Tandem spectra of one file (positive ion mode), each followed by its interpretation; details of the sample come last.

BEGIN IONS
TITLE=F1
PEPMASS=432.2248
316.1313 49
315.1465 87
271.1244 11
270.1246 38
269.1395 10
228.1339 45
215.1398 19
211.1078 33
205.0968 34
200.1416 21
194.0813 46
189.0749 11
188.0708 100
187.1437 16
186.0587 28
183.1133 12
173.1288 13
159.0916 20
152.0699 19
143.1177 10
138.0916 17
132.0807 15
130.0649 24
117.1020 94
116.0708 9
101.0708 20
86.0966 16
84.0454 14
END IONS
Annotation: Likely CC(C)C(N)C(=O)NC(CCC(N)=O)C(=O)NC(Cc1c[nH]c2ccccc12)C(=O)O or a close isomer (C21H29N5O5, [M+H]+). RT 3.8 min.
Annotated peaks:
84.0454 C4H6NO+
86.0966 C5H12N+
101.0708 C4H9N2O+
116.0708 C5H10NO2+
117.1020 C5H13N2O+
130.0649 C9H8N+
132.0807 C9H10N+
138.0916 C8H12NO+
143.1177 C7H15N2O+
152.0699 C8H10NO2+
159.0916 C10H11N2+
173.1288 C8H17N2O2+
183.1133 C9H15N2O2+
187.1437 C9H19N2O2+
188.0708 C11H10NO2+
194.0813 C10H12NO3+
205.0968 C11H13N2O2+
211.1078 C10H15N2O3+
215.1398 C10H19N2O3+
228.1339 C10H18N3O3+
270.1246 C15H16N3O2+
315.1465 C16H19N4O3+
Possible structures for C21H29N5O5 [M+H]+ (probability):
CC(C)C(N)C(=O)NC(CCC(N)=O)C(=O)NC(Cc1c[nH]c2ccccc12)C(=O)O (0.75)
other (0.25)

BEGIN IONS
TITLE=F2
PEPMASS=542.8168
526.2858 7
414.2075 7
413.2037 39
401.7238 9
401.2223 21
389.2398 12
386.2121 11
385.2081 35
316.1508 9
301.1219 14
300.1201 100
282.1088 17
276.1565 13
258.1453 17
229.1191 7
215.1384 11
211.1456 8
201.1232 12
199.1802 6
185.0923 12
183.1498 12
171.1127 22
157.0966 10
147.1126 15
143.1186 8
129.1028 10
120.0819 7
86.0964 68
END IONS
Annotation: Small ions: 147.1126 C6H15N2O2+, 143.1186 C7H15N2O+, 129.1028 C6H13N2O+, 86.0964 C5H12N+. RT 4.0 min.

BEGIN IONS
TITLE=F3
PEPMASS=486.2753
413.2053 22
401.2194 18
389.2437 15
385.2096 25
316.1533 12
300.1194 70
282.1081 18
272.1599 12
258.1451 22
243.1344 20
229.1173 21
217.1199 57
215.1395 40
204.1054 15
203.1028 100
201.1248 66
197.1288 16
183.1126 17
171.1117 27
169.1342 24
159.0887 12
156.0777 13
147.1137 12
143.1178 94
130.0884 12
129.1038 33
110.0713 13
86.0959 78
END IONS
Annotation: Small ions: 169.1342 C9H17N2O+, 143.1178 C7H15N2O+, 110.0713 C5H8N3+, 86.0959 C5H12N+. RT 3.7 min.

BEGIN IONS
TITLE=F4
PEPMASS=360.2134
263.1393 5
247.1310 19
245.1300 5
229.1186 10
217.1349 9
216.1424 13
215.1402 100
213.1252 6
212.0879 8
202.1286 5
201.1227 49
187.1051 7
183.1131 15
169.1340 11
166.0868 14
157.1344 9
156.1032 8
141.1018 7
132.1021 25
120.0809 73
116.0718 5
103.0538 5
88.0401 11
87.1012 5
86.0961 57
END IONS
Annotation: Tentatively Asp-Ile-Leu, CCC(C)C(NC(=O)C(N)CC(=O)O)C(=O)NC(CC(C)C)C(=O)O or a related isomer (C16H29N3O6, [M+H]+). RT 3.9 min.
Annotated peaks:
86.0961 C5H12N+
88.0401 C3H6NO2+
103.0538 C8H7+
120.0809 C8H10N+
132.1021 C6H14NO2+
141.1018 C7H13N2O+
157.1344 C8H17N2O+
166.0868 C9H12NO2+
169.1340 C9H17N2O+
183.1131 C9H15N2O2+
201.1227 C9H17N2O3+
212.0879 C5H14N3O6+
215.1402 C10H19N2O3+
229.1186 C10H17N2O4+
247.1310 C13H17N3O2+•
263.1393 C14H19N2O3+ (loss of C2H11NO3)

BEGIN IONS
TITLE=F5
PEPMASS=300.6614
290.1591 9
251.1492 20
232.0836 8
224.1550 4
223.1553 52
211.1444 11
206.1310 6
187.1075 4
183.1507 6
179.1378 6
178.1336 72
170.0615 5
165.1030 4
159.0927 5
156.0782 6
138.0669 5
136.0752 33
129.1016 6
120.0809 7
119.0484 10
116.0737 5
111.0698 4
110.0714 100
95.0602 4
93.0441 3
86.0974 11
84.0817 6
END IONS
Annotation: Unassigned. RT 3.4 min.

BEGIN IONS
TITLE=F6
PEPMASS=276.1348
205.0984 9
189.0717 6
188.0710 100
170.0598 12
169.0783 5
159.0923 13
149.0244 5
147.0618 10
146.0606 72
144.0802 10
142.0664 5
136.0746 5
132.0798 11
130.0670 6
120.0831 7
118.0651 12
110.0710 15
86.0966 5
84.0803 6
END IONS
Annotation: Likely Alanyl-tryptophan, CC(N)C(=O)NC(Cc1c[nH]c2ccccc12)C(=O)O or a close isomer (C14H17N3O3, [M+H]+). Likely class: Carboxylic acids and derivatives. RT 3.5 min.
Annotated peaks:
84.0803 C5H10N+
86.0966 C5H12N+
110.0710 C5H8N3+
118.0651 C8H8N+
144.0802 C10H10N+
146.0606 C9H8NO+
149.0244 C8H5O3+
159.0923 C10H11N2+
170.0598 C11H8NO+
188.0710 C11H10NO2+ (loss of C3H8N2O)
Possible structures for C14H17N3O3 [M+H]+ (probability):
Alanyl-tryptophan, CC(N)C(=O)NC(Cc1c[nH]c2ccccc12)C(=O)O (0.71)
other (0.29)

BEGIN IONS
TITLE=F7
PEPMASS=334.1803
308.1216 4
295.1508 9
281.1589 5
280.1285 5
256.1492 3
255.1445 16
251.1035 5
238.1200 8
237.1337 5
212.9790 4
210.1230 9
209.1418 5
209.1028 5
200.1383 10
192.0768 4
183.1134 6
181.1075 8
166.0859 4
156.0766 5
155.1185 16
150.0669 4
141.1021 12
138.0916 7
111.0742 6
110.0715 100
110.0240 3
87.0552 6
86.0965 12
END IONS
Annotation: Likely formula C14H27N3O4S ([M+H]+, ion C14H28N3O4S+). A better scan would help confirm this. RT 3.3 min.
Annotated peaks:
86.0965 C5H12N+
87.0552 C3H7N2O+
110.0715 C5H8N3+
138.0916 C8H12NO+
141.1021 C7H13N2O+
155.1185 C8H15N2O+
156.0766 C6H10N3O2+
166.0859 C9H12NO2+
183.1134 C9H15N2O2+
210.1230 C10H16N3O2+
Possible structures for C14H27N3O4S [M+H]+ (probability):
Ala-Ile-Met, CCC(C)C(NC(=O)C(C)N)C(=O)NC(CCSC)C(=O)O (0.26)
Ala-Leu-Met, CSCCC(NC(=O)C(CC(C)C)NC(=O)C(C)N)C(=O)O (0.07)
other (0.67)

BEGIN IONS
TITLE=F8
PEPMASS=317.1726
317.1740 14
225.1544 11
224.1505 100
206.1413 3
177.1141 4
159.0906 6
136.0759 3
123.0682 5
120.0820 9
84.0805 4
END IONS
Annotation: No annotation. RT 3.7 min.

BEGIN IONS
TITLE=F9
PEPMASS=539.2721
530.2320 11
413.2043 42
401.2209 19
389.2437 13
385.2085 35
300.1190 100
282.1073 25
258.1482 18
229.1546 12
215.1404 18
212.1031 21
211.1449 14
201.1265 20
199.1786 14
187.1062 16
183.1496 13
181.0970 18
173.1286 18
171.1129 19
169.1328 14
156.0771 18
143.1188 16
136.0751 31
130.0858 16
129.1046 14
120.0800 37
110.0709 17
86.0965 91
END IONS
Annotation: Small ions: 173.1286 C8H17N2O2+, 171.1129 C8H15N2O2+, 156.0771 C6H10N3O2+, 110.0709 C5H8N3+, 86.0965 C5H12N+. RT 4.0 min.

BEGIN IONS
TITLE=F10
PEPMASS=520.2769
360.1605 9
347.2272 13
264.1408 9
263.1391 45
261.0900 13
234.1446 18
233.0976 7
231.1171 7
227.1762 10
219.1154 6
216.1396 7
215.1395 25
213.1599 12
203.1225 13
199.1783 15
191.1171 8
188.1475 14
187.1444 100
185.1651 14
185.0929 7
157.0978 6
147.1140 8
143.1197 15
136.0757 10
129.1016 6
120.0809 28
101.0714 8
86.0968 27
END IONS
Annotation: Best ion formula, uncertain: C25H38N5O7+. RT 4.1 min.
Annotated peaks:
86.0968 C5H12N+
101.0714 C4H9N2O+
120.0809 C8H10N+
129.1016 C6H13N2O+
136.0757 C8H10NO+
157.0978 C7H13N2O2+
185.0929 C8H13N2O3+
185.1651 C10H21N2O+
187.1444 C9H19N2O2+
213.1599 C11H21N2O2+
215.1395 C10H19N2O3+
227.1762 C12H23N2O2+
231.1171 C18H15+
234.1446 C9H20N3O4+
261.0900 C16H11N3O+•
263.1391 C14H19N2O3+
360.1605 C23H22NO3+

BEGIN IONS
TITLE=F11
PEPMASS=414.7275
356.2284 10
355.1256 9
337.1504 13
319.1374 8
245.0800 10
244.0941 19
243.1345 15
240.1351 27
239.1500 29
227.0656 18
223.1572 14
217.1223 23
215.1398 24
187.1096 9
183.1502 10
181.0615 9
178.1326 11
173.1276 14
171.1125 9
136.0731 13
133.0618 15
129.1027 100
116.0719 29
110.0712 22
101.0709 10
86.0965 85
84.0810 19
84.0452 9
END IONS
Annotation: Small ions: 129.1027 C6H13N2O+, 110.0712 C5H8N3+, 101.0709 C4H9N2O+, 86.0965 C5H12N+, 84.0810 C5H10N+. RT 3.3 min.

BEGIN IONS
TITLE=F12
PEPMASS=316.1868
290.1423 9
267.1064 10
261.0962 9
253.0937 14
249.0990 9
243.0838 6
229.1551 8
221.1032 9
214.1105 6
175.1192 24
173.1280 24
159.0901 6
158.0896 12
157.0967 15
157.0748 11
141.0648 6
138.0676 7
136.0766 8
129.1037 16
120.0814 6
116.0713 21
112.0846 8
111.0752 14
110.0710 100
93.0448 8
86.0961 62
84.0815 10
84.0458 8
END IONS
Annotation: Best ion formula, uncertain: C14H26N3O5+. RT 3.3 min.
Annotated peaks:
84.0815 C5H10N+
86.0961 C5H12N+
93.0448 C5H5N2+
110.0710 C5H8N3+
116.0713 C5H10NO2+
120.0814 C8H10N+
136.0766 C8H10NO+
157.0967 C7H13N2O2+
173.1280 C8H17N2O2+
229.1551 C11H21N2O3+ (loss of C3H5NO2)
Possible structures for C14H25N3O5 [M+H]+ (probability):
Ser-Leu-Pro, CC(C)CC(NC(=O)C(N)CO)C(=O)N1CCCC1C(=O)O (0.23)
Leu-Ser-Pro, CC(C)CC(N)C(=O)NC(CO)C(=O)N1CCCC1C(=O)O (0.15)
Ser-Ile-Pro, CCC(C)C(NC(=O)C(N)CO)C(=O)N1CCCC1C(=O)O (0.14)
Ile-Ser-Pro, CCC(C)C(N)C(=O)NC(CO)C(=O)N1CCCC1C(=O)O (0.04)
other (0.44)

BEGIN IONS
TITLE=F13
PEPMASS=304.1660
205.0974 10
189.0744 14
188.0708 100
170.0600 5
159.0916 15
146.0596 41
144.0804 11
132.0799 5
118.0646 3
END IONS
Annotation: Tentatively Val-trp, CC(C)C(N)C(=O)NC(Cc1c[nH]c2ccccc12)C(=O)O or a related isomer (C16H21N3O3, [M+H]+). Likely class: Carboxylic acids and derivatives. RT 3.7 min.
Annotated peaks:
132.0799 C9H10N+
144.0804 C10H10N+
146.0596 C9H8NO+
159.0916 C10H11N2+
170.0600 C11H8NO+
188.0708 C11H10NO2+
205.0974 C11H13N2O2+ (loss of C5H9NO)
Possible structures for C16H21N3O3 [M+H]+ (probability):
Val-trp, CC(C)C(N)C(=O)NC(Cc1c[nH]c2ccccc12)C(=O)O (0.63)
2-(2-aminopentanoylamino)-3-(1H-indol-3-yl)propanoic acid, CCCC(N)C(=O)NC(Cc1c[nH]c2ccccc12)C(=O)O (0.07)
tryptophylvaline, CC(C)C(NC(=O)C(N)Cc1c[nH]c2ccccc12)C(=O)O (0.04)
other (0.26)

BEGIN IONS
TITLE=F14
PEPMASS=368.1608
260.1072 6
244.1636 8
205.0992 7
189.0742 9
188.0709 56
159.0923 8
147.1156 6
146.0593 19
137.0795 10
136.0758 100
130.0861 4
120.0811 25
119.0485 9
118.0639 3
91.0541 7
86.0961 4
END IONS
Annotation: Likely YW dipeptide, NC(Cc1ccc(O)cc1)C(=O)NC(Cc1c[nH]c2ccccc12)C(=O)O or a close isomer (C20H21N3O4, [M+H]+). Likely class: Carboxylic acids and derivatives. RT 3.8 min.
Annotated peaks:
91.0541 C7H7+
119.0485 C8H7O+
120.0811 C8H10N+
136.0758 C8H10NO+
146.0593 C9H8NO+
159.0923 C10H11N2+
188.0709 C11H10NO2+
260.1072 C18H14NO+
Possible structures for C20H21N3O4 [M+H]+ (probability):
YW dipeptide, NC(Cc1ccc(O)cc1)C(=O)NC(Cc1c[nH]c2ccccc12)C(=O)O (0.72)
other (0.28)

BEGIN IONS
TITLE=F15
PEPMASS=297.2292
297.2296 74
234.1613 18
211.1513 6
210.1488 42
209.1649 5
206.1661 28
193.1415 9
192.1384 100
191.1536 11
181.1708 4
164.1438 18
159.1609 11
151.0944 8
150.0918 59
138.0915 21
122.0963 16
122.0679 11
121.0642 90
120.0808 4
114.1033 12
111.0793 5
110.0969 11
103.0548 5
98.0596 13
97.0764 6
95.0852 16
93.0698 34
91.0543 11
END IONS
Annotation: Precursor loses C3H9NO2 to 206.1661. Candidate ion formulas, none certain: C15H29N4O2+ (87% of fragment height). Top candidate: [M+H]+ of C15H28N4O2. Assuming C15H29N4O2+: fragment formulas: 210.1488 C12H20NO2+, 209.1649 C12H21N2O+, 206.1661 C12H20N3+, 192.1384 C12H18NO+, 191.1536 C12H19N2+, 181.1708 C11H21N2+, 164.1438 C11H18N+, 159.1609 C7H19N4+, 150.0918 C9H12NO+, 138.0915 C8H12NO+, 122.0963 C8H12N+, 121.0642 C8H9O+, 120.0808 C8H10N+, 114.1033 C5H12N3+, 110.0969 C7H12N+, 103.0548 C8H7+, 98.0596 C5H8NO+, 97.0764 C5H9N2+, 95.0852 C7H11+, 93.0698 C7H9+, 91.0543 C7H7+. RT 4.0 min.

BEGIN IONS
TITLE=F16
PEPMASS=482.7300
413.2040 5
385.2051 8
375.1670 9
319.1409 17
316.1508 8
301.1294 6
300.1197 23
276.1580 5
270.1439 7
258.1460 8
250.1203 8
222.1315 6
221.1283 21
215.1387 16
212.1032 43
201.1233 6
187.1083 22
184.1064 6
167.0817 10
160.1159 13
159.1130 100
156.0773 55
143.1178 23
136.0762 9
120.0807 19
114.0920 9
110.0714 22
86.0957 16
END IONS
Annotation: Small ions: 167.0817 C8H11N2O2+, 159.1130 C7H15N2O2+, 143.1178 C7H15N2O+, 136.0762 C8H10NO+, 120.0807 C8H10N+, 114.0920 C6H12NO+, 110.0714 C5H8N3+. RT 3.7 min.

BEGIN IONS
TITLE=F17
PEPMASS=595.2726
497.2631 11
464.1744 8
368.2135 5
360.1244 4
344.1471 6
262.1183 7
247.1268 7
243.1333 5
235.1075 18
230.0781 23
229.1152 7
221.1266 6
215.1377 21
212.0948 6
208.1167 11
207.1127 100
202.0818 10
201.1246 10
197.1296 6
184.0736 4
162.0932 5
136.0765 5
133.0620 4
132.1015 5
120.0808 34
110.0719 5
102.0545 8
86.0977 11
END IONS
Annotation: Best ion formula, uncertain: C26H39N6O10+. RT 3.9 min.
Annotated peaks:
102.0545 C4H8NO2+
110.0719 C5H8N3+
120.0808 C8H10N+
132.1015 C6H14NO2+
136.0765 C8H10NO+
197.1296 C10H17N2O2+
201.1246 C9H17N2O3+
202.0818 C7H12N3O4+
207.1127 C11H15N2O2+
229.1152 C5H17N4O6+
230.0781 C8H12N3O5+
235.1075 C12H15N2O3+
243.1333 C11H19N2O4+
262.1183 C13H16N3O3+
Possible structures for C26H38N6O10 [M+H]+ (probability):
CC(C)CC(N)C(=O)NC(CC(=O)O)C(=O)NC(CC(N)=O)C(=O)NC(Cc1ccccc1)C(=O)NC(CO)C(=O)O (0.15)
CC(C)CC(NC(=O)C(CO)NC(=O)C(N)CC(N)=O)C(=O)NC(CC(=O)O)C(=O)NC(Cc1ccccc1)C(=O)O (0.04)
other (0.81)

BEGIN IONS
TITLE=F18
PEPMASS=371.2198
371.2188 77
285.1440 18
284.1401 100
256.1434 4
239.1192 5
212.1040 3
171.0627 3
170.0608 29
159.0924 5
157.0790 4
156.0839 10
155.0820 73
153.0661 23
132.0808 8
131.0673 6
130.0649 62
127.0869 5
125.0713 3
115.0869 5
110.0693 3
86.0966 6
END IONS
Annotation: Best ion formula, uncertain: C19H27N6O2+. RT 3.5 min.
Annotated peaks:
86.0966 C5H12N+
115.0869 C5H11N2O+
127.0869 C6H11N2O+
130.0649 C9H8N+
132.0808 C9H10N+
153.0661 C7H9N2O2+
155.0820 C7H11N2O2+
159.0924 C10H11N2+
170.0608 C11H8NO+
284.1401 C16H18N3O2+ (loss of C3H9N3)
371.2188 precursor

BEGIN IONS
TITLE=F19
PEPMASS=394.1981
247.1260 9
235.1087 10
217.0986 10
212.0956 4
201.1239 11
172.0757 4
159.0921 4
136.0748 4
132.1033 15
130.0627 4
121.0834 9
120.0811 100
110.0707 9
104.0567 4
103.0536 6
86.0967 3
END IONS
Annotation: Likely formula C19H27N3O6 ([M+H]+, ion C19H28N3O6+). Likely class: Polypeptides. RT 4.1 min.
Annotated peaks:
103.0536 C8H7+
110.0707 C5H8N3+
120.0811 C8H10N+
172.0757 C11H10NO+
201.1239 C9H17N2O3+
235.1087 C12H15N2O3+
Possible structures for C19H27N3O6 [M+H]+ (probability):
Phe-Asp-Ile, CCC(C)C(NC(=O)C(CC(=O)O)NC(=O)C(N)Cc1ccccc1)C(=O)O (0.19)
Phe-Asp-Leu, CC(C)CC(NC(=O)C(CC(=O)O)NC(=O)C(N)Cc1ccccc1)C(=O)O (0.13)
other (0.68)

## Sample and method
Sample origin: Kyphosus
Instrument: maXis
Run details: gut section: midgut 2; material: gut digesta; extract: 50% MeOH/H2O; method: polar C18, ESI positive, DDA, maXis HD
Project: Fishgut Samples from Kona June 2019
